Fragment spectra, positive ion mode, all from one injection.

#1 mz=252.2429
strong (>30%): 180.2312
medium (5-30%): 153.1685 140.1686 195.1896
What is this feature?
The ion is C15H30N3+. A better scan would help confirm this. Some main peaks are unassigned, so the spectrum may be mixed. tR 77.2 min.

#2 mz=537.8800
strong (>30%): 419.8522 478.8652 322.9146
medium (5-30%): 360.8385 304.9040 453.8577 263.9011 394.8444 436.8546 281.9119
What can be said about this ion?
Reads as inorganic or metal-containing ion. Estimated probability 0.80. tR 77.8 min.

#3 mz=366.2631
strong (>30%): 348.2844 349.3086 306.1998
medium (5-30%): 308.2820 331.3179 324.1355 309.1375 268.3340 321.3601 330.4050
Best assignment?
Ion formula probably C21H36NO4+. A better scan would help confirm this. Some main peaks are unassigned, so the spectrum may be mixed. tR 77.3 min.

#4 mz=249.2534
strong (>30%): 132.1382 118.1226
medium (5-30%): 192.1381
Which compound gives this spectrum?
Small ions: 132.1382 C7H18NO+, 118.1226 C6H16NO+. tR 77.9 min.

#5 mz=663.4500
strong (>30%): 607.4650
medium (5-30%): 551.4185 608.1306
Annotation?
Likely Tris(2,4-di-tert-butylphenyl)phosphate, CC(C)(C)c1ccc(OP(=O)(Oc2ccc(C(C)(C)C)cc2C(C)(C)C)Oc2ccc(C(C)(C)C)cc2C(C)(C)C)c(C(C)(C)C)c1 (C42H63O4P, [M+H]+). A better scan would help confirm this. Estimated probability 0.74. tR 77.8 min.
Structure candidates for C42H63O4P [M+H]+, most likely first: Tris(2,4-di-tert-butylphenyl)phosphate, CC(C)(C)c1ccc(OP(=O)(Oc2ccc(C(C)(C)C)cc2C(C)(C)C)Oc2ccc(C(C)(C)C)cc2C(C)(C)C)c(C(C)(C)C)c1 (0.74); tris(3,5-ditert-butylphenyl) phosphate, CC(C)(C)c1cc(OP(=O)(Oc2cc(C(C)(C)C)cc(C(C)(C)C)c2)Oc2cc(C(C)(C)C)cc(C(C)(C)C)c2)cc(C(C)(C)C)c1 (0.04); other (0.22)

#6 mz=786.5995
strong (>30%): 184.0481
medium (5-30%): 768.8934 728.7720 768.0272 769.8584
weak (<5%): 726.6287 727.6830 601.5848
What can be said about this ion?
Ion formula probably C44H85NO8P+. tR 77.6 min.

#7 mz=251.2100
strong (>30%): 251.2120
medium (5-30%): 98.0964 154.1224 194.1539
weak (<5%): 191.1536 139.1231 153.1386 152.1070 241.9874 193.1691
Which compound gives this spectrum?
Formula candidates: C15H27N2O+ 0.72. Top candidate: [M+H]+ of C15H26N2O. If C15H27N2O+: main product ions: 194.1539 C12H20NO+, 193.1691 C12H21N2+, 191.1536 C12H19N2+, 154.1224 C9H16NO+, 153.1386 C9H17N2+, 152.1070 C9H14NO+, 139.1231 C8H15N2+, 98.0964 C6H12N+. tR 77.6 min.

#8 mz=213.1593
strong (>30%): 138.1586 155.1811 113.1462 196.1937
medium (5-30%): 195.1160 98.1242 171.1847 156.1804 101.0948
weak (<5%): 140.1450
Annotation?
Ion formula probably C11H21N2O2+. A better scan would help confirm this. Some main peaks are unassigned, so the spectrum may be mixed. tR 77.2 min.

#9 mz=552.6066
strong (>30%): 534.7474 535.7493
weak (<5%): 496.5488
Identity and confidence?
Ion formula probably C37H78NO+. tR 77.7 min.

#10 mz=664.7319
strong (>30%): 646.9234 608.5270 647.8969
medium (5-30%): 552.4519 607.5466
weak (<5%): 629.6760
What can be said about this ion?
Reads as inorganic or metal-containing ion. Estimated probability 0.80. tR 77.7 min.

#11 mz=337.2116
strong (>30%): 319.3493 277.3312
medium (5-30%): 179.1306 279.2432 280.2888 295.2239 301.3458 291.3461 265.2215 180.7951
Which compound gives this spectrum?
Ion formula probably C18H29N2O4+. A better scan would help confirm this. Some main peaks are unassigned, so the spectrum may be mixed. tR 77.6 min.

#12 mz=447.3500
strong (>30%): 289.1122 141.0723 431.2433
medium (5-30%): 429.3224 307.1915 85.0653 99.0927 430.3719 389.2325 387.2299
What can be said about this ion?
Small ions: 99.0927 C5H11N2+, 85.0653 C5H9O+. tR 77.8 min.

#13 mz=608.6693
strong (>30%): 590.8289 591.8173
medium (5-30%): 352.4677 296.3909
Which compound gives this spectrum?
Ion formula probably C41H86NO+. A better scan would help confirm this. tR 77.4 min.

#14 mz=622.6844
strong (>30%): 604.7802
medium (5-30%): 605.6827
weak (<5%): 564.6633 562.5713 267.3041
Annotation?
Ion formula probably C42H88NO+. tR 77.1 min.

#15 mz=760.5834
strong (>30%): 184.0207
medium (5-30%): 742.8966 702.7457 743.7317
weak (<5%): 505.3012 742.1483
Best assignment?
Ion formula probably C42H83NO8P+. tR 77.9 min.

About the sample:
Species: Homo sapiens
Instrument: LTQ Orbitrap Velos
Sample: method: lipidomics LC-MS/MS positive mode, HSS T3 column, LTQ Orbitrap Velos; treatment: icMERS-CoV infection; material: primary human airway epithelial cells; time: 0 h
Project: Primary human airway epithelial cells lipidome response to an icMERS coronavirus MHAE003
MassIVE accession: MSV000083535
